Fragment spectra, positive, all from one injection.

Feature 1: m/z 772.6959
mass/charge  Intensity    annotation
135.117      51           C10H15+
147.117      46           C11H15+
161.133      53           C12H17+
243.211      38
257.226      33
369.352      1000         C27H45+
370.355      39
772.697      143          C53H90NO2+ (precursor)
Probably CE 26:5, C53H86O2, as [M+NH4]+. Elutes at 12.8 min. Collision energy 21.

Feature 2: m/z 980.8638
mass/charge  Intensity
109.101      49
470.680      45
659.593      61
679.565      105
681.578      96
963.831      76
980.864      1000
Tentative composition C63H114NO6+. Elutes at 12.8 min. Collision energy 21.

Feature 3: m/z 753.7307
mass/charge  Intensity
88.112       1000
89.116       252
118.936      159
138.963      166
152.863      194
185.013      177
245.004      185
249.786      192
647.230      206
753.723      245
Ion formula C51H94NO2+; adduct and structure open. What was isolated is the M+1 isotope of that ion. Elutes at 12.8 min. Collision energy 21.

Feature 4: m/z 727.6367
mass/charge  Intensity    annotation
102.128      28
206.850      10
222.123      9
330.133      10
359.292      96           C22H40NaO2+
377.021      11
439.850      11
583.149      11
688.376      11
697.357      12
727.636      1000         C49H84NaO2+ (precursor)
A weak lead: CE 22:2, C49H84O2, [M+Na]+. This ion alone may not settle the call. Elutes at 12.9 min. Collision energy 21.

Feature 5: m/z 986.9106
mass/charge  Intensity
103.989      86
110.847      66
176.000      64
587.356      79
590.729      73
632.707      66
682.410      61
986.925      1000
Tentative composition C63H120NO6+. Elutes at 12.9 min. Collision energy 21.

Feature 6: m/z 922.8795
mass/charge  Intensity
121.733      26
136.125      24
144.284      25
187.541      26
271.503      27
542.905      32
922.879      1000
Tentative composition C58H116NO6+. A better scan would help confirm this. Elutes at 13.0 min. Collision energy 21.

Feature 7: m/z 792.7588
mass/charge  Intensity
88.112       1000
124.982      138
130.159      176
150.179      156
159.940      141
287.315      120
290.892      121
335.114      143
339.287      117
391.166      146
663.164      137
Formula: undetermined. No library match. Elutes at 12.9 min. Collision energy 21.

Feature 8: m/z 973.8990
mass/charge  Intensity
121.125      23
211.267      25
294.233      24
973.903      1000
Tentative composition C62H118NO6+. What was isolated is the M+1 isotope of that ion. Elutes at 12.8 min. Collision energy 21.

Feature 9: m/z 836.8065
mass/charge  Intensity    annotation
158.964      50
171.860      34
195.911      33
437.111      32
474.835      34
499.261      33
537.524      297          C35H69O3+
538.523      32
551.502      69           C35H67O4+
563.539      1000         C37H71O3+
564.542      45
565.557      34
577.519      134
591.573      45
597.020      37
690.970      35
701.617      62
713.438      35
819.777      86
836.804      103          C53H106NO5+ (precursor)
Tentative composition C53H106NO5+. Elutes at 12.8 min. Collision energy 21.

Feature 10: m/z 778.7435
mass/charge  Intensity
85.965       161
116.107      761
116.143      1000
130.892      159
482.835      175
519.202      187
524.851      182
Formula: undetermined. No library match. Elutes at 12.9 min. Collision energy 21.

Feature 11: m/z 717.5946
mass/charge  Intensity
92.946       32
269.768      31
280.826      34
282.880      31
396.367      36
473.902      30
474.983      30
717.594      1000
Ion formula C47H82KO2+; adduct and structure open. This ion alone may not settle the call. Elutes at 12.8 min. Collision energy 21.

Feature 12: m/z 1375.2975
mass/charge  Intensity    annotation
161.133      54           C12H17+
202.065      57           C15H8N+
203.180      60           C15H23+
243.212      47           C18H27+
263.209      34
287.273      33
369.352      1000         C27H45+
370.355      424
431.468      34
696.665      203
697.669      177
827.936      34
1053.303     36
A weak lead: CE 20:1, C47H82O2, [2M+NH4]+. This ion alone may not settle the call. Elutes at 12.8 min. Collision energy 21.

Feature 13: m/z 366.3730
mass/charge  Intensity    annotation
84.885       7
90.946       7
139.824      7
203.085      34
235.822      7
262.750      7
272.814      7
284.295      81           C18H38NO+ (C6H10 lost)
331.029      7
353.950      7
358.169      7
366.373      1000         C24H48NO+ (precursor)
Tentative composition C24H48NO+. Elutes at 12.8 min. Collision energy 21.
Ranked candidates for C24H47NO [M+H]+: N-cyclohexyloctadecanamide, CCCCCCCCCCCCCCCCCC(=O)NC1CCCCC1 (0.12) | none of these (0.88)

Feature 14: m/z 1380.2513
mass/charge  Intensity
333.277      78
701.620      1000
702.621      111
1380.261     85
Tentative composition C94H164NaO4+. This ion alone may not settle the call. Some main peaks are unassigned, so the spectrum may be mixed. Elutes at 12.8 min. Collision energy 21.

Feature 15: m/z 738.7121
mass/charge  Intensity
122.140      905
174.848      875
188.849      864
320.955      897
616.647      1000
Tentative composition C50H92NO2+. A better scan would help confirm this. Some main peaks are unassigned, so the spectrum may be mixed. Elutes at 12.8 min. Collision energy 21.

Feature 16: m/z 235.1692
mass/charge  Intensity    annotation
57.070       14           C4H9+
59.996       11
69.049       10
136.820      11
179.107      21           C11H15O2+ (C4H8 lost)
235.169      1000         C15H23O2+ (precursor)
C15H23O2+; most likely C15H22O2 as [M+H]+. No structure assigned. Elutes at 12.9 min. Collision energy 21.
Ranked candidates for C15H22O2 [M+H]+: 3,5-Di-tert-butylsalicylaldehyde, CC(C)(C)c1cc(C=O)c(O)c(C(C)(C)C)c1 (0.27) | 3,5-Ditert-butyl-4-hydroxybenzaldehyde, CC(C)(C)c1cc(C=O)cc(C(C)(C)C)c1O (0.10) | none of these (0.63)

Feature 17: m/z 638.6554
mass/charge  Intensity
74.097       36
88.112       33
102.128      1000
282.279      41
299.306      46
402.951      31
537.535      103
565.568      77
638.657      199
Formula candidates: C40H84N3O2+ (score 0.63, explains 78%). If C40H84N3O2+: fragments: 565.568 C36H73N2O2+, 537.535 C34H69N2O2+, 299.306 C18H39N2O+, 282.279 C18H36NO+, 102.128 C6H16N+. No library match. Elutes at 12.8 min. Collision energy 21.

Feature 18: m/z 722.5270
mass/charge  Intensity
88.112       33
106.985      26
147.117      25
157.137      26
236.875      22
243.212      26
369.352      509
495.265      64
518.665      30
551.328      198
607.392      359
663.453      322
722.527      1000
Neutral losses: C3H9N to 663.453. Formula: undetermined. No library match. The spectrum may be mixed. Elutes at 13.0 min. Collision energy 21.

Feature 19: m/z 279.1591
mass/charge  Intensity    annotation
57.070       77           C4H9+
71.085       81           C5H11+
149.023      1000         C8H5O3+
167.034      393          C8H7O4+
279.159      53           C16H23O4+ (precursor)
[M+H]+ of C16H22O4; best candidate, uncertain: MEHP, CCCCC(CC)COC(=O)c1ccccc1C(=O)O. Likely class: Benzene and substituted derivatives. Elutes at 12.9 min. Collision energy 21.
Ranked candidates for C16H22O4 [M+H]+: MEHP, CCCCC(CC)COC(=O)c1ccccc1C(=O)O (0.67) | Octyl hydrogen phthalate, CCCCCCCCOC(=O)c1ccccc1C(=O)O (0.04) | none of these (0.29)

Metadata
Organism or sample type: Homo sapiens; human cytomegalovirus
Mass spectrometer: Thermo Orbitrap Exploris 240
Strain: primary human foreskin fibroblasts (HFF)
Method: positive mode, reversed phase C18
Time: 72 hours post infection
Treatment: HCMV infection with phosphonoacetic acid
Material: cultured primary fibroblast cells
Dose: 100 ug/mL
Dataset: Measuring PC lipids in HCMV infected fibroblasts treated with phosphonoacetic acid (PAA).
